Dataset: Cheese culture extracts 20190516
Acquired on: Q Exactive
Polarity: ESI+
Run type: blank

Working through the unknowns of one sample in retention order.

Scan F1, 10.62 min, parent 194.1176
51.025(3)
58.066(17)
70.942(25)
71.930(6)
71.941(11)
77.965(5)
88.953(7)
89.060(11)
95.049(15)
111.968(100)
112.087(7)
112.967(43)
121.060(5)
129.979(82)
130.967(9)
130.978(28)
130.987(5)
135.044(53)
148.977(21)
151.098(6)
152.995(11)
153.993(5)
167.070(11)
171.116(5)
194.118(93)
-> C11H16NO2+; most likely C11H16NO2 as [M]+. No structure assigned. Much of the strong signal is not assigned to this ion.

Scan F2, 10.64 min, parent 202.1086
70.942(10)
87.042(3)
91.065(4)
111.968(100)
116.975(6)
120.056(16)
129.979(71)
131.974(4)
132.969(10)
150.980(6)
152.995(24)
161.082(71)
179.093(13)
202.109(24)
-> Tentative composition C10H12N5+. Another ion of the same compound would help confirm this. Much of the strong signal is not assigned to this ion.

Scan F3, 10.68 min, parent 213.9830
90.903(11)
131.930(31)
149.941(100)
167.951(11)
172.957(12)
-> Reads as inorganic or metal-containing ion.

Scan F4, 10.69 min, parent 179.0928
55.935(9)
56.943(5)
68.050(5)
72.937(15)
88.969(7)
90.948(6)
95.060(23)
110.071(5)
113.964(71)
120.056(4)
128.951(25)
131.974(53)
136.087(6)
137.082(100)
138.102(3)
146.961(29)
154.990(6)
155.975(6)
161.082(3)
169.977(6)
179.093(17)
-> Tentative composition C8H11N4O+. This scan alone may not settle the call. Much of the strong signal is not assigned to this ion.

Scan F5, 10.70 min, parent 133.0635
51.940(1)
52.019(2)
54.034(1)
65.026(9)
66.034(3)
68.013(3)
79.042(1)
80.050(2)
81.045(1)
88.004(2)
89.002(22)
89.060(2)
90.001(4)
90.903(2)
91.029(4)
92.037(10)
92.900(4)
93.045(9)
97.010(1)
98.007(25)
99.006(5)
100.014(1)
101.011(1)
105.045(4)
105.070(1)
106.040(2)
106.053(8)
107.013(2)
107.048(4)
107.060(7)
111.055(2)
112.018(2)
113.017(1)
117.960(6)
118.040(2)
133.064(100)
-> Precursor loses HCN to 106.053. Low-mass fragments fit 118.040 C6H4N3+, 106.040 C5H4N3+, 105.070 C8H9+, 105.045 C6H5N2+, 93.045 C5H5N2+, 91.029 C5H3N2+, 66.034 C4H4N+. Formula: undetermined. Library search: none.

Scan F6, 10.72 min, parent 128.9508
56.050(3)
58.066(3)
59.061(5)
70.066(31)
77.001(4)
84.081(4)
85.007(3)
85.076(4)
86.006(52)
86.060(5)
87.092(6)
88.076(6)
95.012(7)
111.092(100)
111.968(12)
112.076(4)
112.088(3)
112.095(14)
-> Formula: undetermined. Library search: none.

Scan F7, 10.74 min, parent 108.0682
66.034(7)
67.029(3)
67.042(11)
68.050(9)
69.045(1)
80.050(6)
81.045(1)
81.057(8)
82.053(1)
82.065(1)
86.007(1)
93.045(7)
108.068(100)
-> Precursor loses HCN to 81.057. Low-mass fragments fit 93.045 C5H5N2+, 81.045 C4H5N2+, 80.050 C5H6N+, 68.050 C4H6N+, 67.029 C3H3N2+, 66.034 C4H4N+. Formula: undetermined. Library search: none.

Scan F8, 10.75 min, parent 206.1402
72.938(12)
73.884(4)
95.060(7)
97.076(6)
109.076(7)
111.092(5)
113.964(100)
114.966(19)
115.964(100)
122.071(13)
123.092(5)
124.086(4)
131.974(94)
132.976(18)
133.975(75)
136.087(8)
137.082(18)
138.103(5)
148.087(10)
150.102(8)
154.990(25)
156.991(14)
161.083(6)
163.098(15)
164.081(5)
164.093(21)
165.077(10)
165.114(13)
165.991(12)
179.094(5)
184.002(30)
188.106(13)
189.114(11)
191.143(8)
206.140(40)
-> The ion is C10H16N5+. Another ion of the same compound would help confirm this. Much of the strong signal is not assigned to this ion.

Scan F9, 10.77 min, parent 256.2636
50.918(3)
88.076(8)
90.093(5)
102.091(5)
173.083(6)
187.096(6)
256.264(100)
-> C16H34NO+; most likely C16H33NO as [M+H]+. No structure assigned.

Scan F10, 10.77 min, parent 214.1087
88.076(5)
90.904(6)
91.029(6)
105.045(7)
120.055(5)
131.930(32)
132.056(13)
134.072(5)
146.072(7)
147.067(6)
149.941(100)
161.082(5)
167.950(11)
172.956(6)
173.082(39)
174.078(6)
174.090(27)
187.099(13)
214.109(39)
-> Tentative composition C11H12N5+. The call may need more than this one scan. Much of the strong signal is not assigned to this ion.

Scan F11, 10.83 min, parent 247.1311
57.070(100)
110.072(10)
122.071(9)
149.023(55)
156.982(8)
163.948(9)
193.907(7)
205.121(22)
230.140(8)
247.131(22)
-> Tentative composition C13H20NaO3+.
Assigned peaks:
- 247.131: precursor
- 205.121: C11H18NaO2+ (loss of C2H2O)
- 57.070: C4H9+

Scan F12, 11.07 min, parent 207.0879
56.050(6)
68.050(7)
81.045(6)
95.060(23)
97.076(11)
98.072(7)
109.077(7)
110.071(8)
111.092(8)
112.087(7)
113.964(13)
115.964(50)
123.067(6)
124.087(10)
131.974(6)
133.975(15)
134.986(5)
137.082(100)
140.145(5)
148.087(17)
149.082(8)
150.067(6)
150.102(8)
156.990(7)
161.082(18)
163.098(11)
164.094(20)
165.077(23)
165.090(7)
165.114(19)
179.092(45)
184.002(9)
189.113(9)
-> Tentative composition C9H11N4O2+. The call may need more than this one scan.
Assigned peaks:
- 179.092: C8H11N4O+ (loss of CO)
- 165.077: C7H9N4O+ (loss of C2H2O)
- 163.098: C8H11N4+ (loss of CO2)
- 161.082: C8H9N4+ (loss of CH2O2)
- 150.067: C7H8N3O+ (loss of C2H3NO)
- 149.082: C7H9N4+ (loss of C2H2O2)
- 148.087: C8H10N3+ (loss of CHNO2)
- 137.082: C6H9N4+ (loss of C3H2O2)
- 124.087: C6H10N3+ (loss of C3HNO2)
- 123.067: C5H7N4+ (loss of C4H4O2)
- 111.092: C6H11N2+ (loss of C3N2O2)
- 110.071: C5H8N3+ (loss of C4H3NO2)
- 109.077: C6H9N2+ (loss of C3H2N2O2)
- 98.072: C4H8N3+
- 97.076: C5H9N2+
- 95.060: C5H7N2+
- 81.045: C4H5N2+
- 68.050: C4H6N+
- 56.050: C3H6N+

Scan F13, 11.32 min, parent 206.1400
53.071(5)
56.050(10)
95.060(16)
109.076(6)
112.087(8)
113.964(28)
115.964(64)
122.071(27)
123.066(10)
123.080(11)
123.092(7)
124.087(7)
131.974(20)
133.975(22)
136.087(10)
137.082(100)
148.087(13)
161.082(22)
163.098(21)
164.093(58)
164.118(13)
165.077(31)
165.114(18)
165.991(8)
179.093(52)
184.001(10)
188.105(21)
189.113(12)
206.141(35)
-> Tentative composition C10H16N5+. This scan alone may not settle the call.
Assigned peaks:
- 206.141: precursor
- 189.113: C10H13N4+ (loss of NH3)
- 188.105: C10H12N4+•
- 165.114: C8H13N4+ (loss of C2H3N)
- 164.118: C9H14N3+ (loss of CH2N2)
- 164.093: C7H10N5+ (loss of C3H6)
- 163.098: C8H11N4+ (loss of C2H5N)
- 161.082: C8H9N4+ (loss of C2H7N)
- 148.087: C8H10N3+ (loss of C2H6N2)
- 137.082: C6H9N4+ (loss of C4H7N)
- 136.087: C7H10N3+ (loss of C3H6N2)
- 124.087: C6H10N3+ (loss of C4H6N2)
- 123.092: C7H11N2+ (loss of C3H5N3)
- 123.080: C6H9N3+•
- 123.066: C5H7N4+ (loss of C5H9N)
- 122.071: C6H8N3+ (loss of C4H8N2)
- 112.087: C5H10N3+ (loss of C5H6N2)
- 109.076: C6H9N2+ (loss of C4H7N3)
- 95.060: C5H7N2+
- 56.050: C3H6N+

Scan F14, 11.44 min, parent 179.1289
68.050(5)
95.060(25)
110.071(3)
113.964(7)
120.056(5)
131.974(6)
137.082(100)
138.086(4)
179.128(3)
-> C9H15N4+; most likely C9H14N4 as [M+H]+. No structure assigned.
Assigned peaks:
- 179.128: precursor
- 137.082: C6H9N4+ (loss of C3H6)
- 120.056: C6H6N3+ (loss of C3H9N)
- 95.060: C5H7N2+ (loss of C4H8N2)
- 68.050: C4H6N+

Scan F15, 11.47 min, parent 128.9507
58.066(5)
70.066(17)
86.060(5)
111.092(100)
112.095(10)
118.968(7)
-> Formula: undetermined. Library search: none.
